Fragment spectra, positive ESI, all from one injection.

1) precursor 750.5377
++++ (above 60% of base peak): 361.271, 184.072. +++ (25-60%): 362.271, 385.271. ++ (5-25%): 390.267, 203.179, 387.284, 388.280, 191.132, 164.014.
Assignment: Ion formula C43H77NO7P+; adduct and structure open. Class: Glycerophospholipids. Confidence 0.99. RT 9.5 min.
Peak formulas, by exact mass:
184.072 C9H12O4+•
191.132 C12H17NO+•
203.179 C15H23+
362.271 C22H36NO3+
385.271 C18H42O6P+
390.267 C23H36NO4+

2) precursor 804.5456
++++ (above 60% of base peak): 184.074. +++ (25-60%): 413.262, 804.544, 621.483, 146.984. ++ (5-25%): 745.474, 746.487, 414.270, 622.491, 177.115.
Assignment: Probably PC 38:7, C46H78NO8P, as [M+H]+. A better scan would help confirm this. Confidence 0.88. RT 9.6 min.
Peak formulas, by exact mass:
146.984 C4H4O4P+
184.074 C5H15NO4P+
746.487 C43H71O8P+•

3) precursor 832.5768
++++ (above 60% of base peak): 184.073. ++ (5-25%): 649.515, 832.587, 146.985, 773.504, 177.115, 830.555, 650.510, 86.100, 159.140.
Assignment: Ion C48H83NO8P+, likely [M+H]+ of C48H82NO8P; structure open. Class: Glycerophospholipids. A better scan would help confirm this. Confidence 0.82. RT 9.6 min.
Peak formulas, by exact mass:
146.985 C4H4O4P+
177.115 C11H15NO+•
184.073 C5H15NO4P+
832.587 C48H83NO8P+ precursor

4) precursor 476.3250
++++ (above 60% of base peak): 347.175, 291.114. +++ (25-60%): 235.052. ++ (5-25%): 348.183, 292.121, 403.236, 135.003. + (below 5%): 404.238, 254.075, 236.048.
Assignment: Tentatively bis(2,4-ditert-butylphenyl) hydrogen phosphite, CC(C)(C)c1ccc(OP(O)Oc2ccc(C(C)(C)C)cc2C(C)(C)C)c(C(C)(C)C)c1 (C28H43O3P, [M+NH4]+). Confidence 0.57. RT 9.7 min.
Possible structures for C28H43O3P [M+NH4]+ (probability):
bis(2,4-ditert-butylphenyl) hydrogen phosphite, CC(C)(C)c1ccc(OP(O)Oc2ccc(C(C)(C)C)cc2C(C)(C)C)c(C(C)(C)C)c1 (0.57)
not listed (0.43)
Peak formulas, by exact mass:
235.052 C12H12O3P+
291.114 C16H20O3P+
292.121 C16H21O3P+•
347.175 C20H28O3P+
348.183 C20H29O3P+•

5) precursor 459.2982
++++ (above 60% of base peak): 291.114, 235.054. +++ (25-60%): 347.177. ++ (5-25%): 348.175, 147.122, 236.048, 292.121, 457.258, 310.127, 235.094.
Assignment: Ion C28H44O3P+, likely [M+H]+ of C28H43O3P; structure open. Class: Benzene and substituted derivatives. Confidence 0.89. RT 9.7 min.
Possible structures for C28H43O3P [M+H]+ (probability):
bis(2,4-ditert-butylphenyl) hydrogen phosphite, CC(C)(C)c1ccc(OP(O)Oc2ccc(C(C)(C)C)cc2C(C)(C)C)c(C(C)(C)C)c1 (0.49)
bis(3,5-ditert-butylphenyl) hydrogen phosphite, CC(C)(C)c1cc(OP(O)Oc2cc(C(C)(C)C)cc(C(C)(C)C)c2)cc(C(C)(C)C)c1 (0.03)
bis(3,4-ditert-butylphenyl) hydrogen phosphite, CC(C)(C)c1ccc(OP(O)Oc2ccc(C(C)(C)C)c(C(C)(C)C)c2)cc1C(C)(C)C (0.03)
not listed (0.45)
Peak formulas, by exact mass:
291.114 C16H20O3P+
347.177 C20H28O3P+

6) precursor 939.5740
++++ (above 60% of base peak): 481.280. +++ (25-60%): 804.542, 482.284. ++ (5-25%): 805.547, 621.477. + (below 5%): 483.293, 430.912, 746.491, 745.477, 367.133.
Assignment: Ion C56H86NaO6P2+, likely [2M+Na]+ of C28H43O3P; structure open. Class: Benzene and substituted derivatives. This ion alone may not settle the call. Confidence 0.84. RT 9.7 min.

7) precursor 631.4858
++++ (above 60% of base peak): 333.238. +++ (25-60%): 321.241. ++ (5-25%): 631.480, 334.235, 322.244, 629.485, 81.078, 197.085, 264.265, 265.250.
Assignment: Ion formula probably C37H68NaO6+. A better scan would help confirm this. RT 9.7 min.

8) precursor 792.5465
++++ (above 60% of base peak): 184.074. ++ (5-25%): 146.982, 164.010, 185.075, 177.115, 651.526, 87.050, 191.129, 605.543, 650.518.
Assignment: Ion formula probably C45H79NO8P+. Class: Glycerophospholipids. Confidence 0.75. RT 9.7 min.
Peak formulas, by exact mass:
184.074 C5H15NO4P+
191.129 C9H19O4+
650.518 C42H68NO4+

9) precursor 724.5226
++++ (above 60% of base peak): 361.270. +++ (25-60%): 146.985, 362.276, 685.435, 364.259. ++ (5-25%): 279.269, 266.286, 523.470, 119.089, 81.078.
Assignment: Ion formula C41H75NO7P+; adduct and structure open. RT 9.9 min.

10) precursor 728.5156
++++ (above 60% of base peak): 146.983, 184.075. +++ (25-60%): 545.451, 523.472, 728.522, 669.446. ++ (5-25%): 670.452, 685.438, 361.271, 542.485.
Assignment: Ion formula probably C38H76NNaO8P+. Class: Glycerophospholipids. Confidence 0.75. RT 9.9 min.
Peak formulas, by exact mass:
146.983 C4H4O4P+
361.271 C21H38NaO3+
669.446 C35H67NaO8P+ (loss of C3H9N)
728.522 C38H76NNaO8P+ precursor

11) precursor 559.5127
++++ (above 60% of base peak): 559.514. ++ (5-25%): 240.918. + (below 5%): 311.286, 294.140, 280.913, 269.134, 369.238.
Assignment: Ion formula probably C34H68N2NaO2+. This ion alone may not settle the call. RT 10.0 min.

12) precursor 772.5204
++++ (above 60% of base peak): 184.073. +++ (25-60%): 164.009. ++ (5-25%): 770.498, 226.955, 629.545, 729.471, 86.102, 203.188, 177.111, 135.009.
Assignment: Ion formula probably C45H75NO7P+. RT 10.0 min.
Peak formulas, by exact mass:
184.073 C5H15NO4P+
729.471 C42H68NO7P+•

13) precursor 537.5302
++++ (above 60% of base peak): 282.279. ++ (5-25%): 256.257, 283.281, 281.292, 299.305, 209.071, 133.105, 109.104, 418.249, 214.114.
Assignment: Likely N-[2-(hexadecanoylamino)ethyl]hexadecanamide, CCCCCCCCCCCCCCCC(=O)NCCNC(=O)CCCCCCCCCCCCCCC or a close isomer (C34H68N2O2, [M+H]+). Confidence 0.70. RT 10.1 min.
Possible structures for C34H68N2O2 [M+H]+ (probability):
N-[2-(hexadecanoylamino)ethyl]hexadecanamide, CCCCCCCCCCCCCCCC(=O)NCCNC(=O)CCCCCCCCCCCCCCC (0.70)
not listed (0.30)
Peak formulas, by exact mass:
282.279 C18H36NO+
299.305 C18H39N2O+

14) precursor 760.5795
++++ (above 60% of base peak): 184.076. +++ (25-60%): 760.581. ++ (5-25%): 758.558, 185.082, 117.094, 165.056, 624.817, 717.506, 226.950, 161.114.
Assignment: Probably PC 34:1, C42H82NO8P, as [M+H]+. Confidence 0.75. RT 10.1 min.
Peak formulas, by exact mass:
165.056 C9H9O3+
184.076 C12H10NO+
760.581 C42H83NO8P+ precursor

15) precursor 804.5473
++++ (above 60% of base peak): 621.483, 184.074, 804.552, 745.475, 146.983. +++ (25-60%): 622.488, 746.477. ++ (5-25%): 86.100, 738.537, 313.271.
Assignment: Ion C44H80NNaO8P+, likely [M+Na]+ of C44H80NO8P; structure open. Confidence 0.80. RT 10.2 min.
Peak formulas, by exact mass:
146.983 C4H4O4P+
738.537 C40H78NNaO7P+ (loss of C4H2O)
745.475 C41H71NaO8P+ (loss of C3H9N)
804.552 C44H80NNaO8P+ precursor

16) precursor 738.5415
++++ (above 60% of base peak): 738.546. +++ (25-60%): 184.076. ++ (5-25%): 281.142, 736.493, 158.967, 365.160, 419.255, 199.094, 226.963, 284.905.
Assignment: Ion formula probably C42H77NO7P+. RT 10.3 min.

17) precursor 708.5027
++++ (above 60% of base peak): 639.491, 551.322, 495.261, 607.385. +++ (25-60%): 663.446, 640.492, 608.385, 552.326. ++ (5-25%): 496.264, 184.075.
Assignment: Precursor loses C2H7N to 663.446. Candidate ion formulas, none certain: C40H70NO9+ (89% of fragment height). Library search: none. RT 12.0 min.

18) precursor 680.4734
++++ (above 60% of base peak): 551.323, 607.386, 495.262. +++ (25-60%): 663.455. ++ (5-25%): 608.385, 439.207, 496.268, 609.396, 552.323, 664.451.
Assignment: Ion formula probably C42H67NO4P+. A better scan would help confirm this. RT 12.0 min.

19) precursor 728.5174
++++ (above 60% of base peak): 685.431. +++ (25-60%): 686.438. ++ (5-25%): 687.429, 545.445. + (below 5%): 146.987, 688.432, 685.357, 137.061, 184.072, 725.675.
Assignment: Ion formula probably C38H76NNaO8P+. This spectrum alone may not be enough to confirm it. Some main peaks are unassigned, so the spectrum may be mixed. RT 12.2 min.

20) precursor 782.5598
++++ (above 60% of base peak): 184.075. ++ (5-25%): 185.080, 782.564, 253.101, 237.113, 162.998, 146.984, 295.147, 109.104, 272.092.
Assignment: Ion formula probably C42H82NNaO8P+. Confidence 0.76. RT 12.9 min.
Peak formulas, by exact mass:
146.984 C4H4O4P+
237.113 C13H17O4+
782.564 C42H82NNaO8P+ precursor

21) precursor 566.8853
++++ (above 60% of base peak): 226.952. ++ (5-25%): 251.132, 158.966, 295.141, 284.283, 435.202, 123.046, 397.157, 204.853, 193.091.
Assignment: Likely salt cluster ion: C8O8F12Na5+. A better scan would help confirm this. Confidence 0.84. RT 13.1 min.

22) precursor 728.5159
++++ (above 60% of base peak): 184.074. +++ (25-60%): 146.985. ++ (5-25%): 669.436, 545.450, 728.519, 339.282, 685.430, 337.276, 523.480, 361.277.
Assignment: Ion C40H75NO8P+, likely [M+H]+ of C40H74NO8P; structure open. Confidence 0.75. RT 13.1 min.
Peak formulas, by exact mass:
146.985 C4H4O4P+
184.074 C5H15NO4P+
337.276 C21H37O3+
728.519 C40H75NO8P+ precursor

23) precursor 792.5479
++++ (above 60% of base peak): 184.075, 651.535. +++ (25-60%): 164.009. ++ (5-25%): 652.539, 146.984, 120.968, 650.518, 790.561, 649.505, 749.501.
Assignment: Ion formula probably C45H79NO8P+. Class: Glycerophospholipids. Confidence 0.89. RT 13.1 min.
Peak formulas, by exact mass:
120.968 C2H2O4P+
146.984 C4H4O4P+
184.075 C12H10NO+
650.518 C42H68NO4+
651.535 C43H71O4+
749.501 C42H72NO8P+•

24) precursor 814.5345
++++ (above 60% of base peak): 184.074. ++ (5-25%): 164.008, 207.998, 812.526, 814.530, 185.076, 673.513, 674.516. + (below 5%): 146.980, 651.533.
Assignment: Ion formula C45H78NNaO8P+; adduct and structure open. Class: Glycerophospholipids. A better scan would help confirm this. Confidence 0.93. RT 13.1 min.
Peak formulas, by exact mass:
164.008 C2H8NNaO4P+
207.998 C3H8NNaO6P+
814.530 C45H78NNaO8P+ precursor

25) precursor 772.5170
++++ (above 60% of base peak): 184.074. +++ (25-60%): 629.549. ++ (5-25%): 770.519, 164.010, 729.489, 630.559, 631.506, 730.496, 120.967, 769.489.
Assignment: Ion formula probably C43H76NNaO7P+. This ion alone may not settle the call. Confidence 0.83. RT 13.2 min.
Peak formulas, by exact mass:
120.967 C2H2O4P+
630.559 C42H73NNaO+
631.506 C41H68NaO3+
729.489 C41H71NaO7P+ (loss of C2H5N)

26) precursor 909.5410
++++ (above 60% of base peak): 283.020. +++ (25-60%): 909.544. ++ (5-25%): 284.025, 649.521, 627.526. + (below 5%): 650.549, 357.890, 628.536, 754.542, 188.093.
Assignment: Ion C47H83NaO13P+, likely [M+Na]+ of C47H83O13P; structure open. Class: Glycerophospholipids. Confidence 0.88. RT 13.2 min.

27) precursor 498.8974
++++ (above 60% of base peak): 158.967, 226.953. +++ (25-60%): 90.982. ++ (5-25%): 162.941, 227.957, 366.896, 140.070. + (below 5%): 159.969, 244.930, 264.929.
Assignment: Likely inorganic or metal-containing ion. Confidence 0.80. RT 13.3 min.

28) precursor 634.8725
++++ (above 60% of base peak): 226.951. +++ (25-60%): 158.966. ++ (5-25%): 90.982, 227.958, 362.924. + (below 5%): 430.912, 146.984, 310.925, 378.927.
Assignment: Likely inorganic or metal-containing ion. Confidence 0.80. RT 13.3 min.

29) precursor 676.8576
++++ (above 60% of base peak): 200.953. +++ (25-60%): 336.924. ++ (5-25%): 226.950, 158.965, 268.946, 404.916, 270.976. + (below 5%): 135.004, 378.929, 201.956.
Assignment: Likely inorganic or metal-containing ion. Confidence 0.80. RT 13.3 min.

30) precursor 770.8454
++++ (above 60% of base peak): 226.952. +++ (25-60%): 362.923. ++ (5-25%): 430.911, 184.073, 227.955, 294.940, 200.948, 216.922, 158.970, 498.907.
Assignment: Likely salt cluster ion: C11H7O18F6Na10+. A better scan would help confirm this. Confidence 0.88. RT 13.3 min.

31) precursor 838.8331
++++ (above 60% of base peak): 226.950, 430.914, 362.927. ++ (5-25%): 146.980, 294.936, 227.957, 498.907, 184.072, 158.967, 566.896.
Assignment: Likely salt cluster ion: C12H12O24Na13+. Confidence 0.71. RT 13.3 min.

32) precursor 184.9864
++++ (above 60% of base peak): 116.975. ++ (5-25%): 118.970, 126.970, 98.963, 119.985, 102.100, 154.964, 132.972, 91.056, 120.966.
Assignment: Likely inorganic or metal-containing ion. Confidence 0.80. RT 13.4 min.

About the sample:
Species: Mus musculus
Instrument: maXis 4G
Preparation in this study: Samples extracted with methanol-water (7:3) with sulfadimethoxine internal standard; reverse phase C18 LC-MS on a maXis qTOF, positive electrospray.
Treatment: PLT bile acid gavage
Extract: methanol-water (7:3)
Material: feces
Dataset: Bile acids gavage experiment
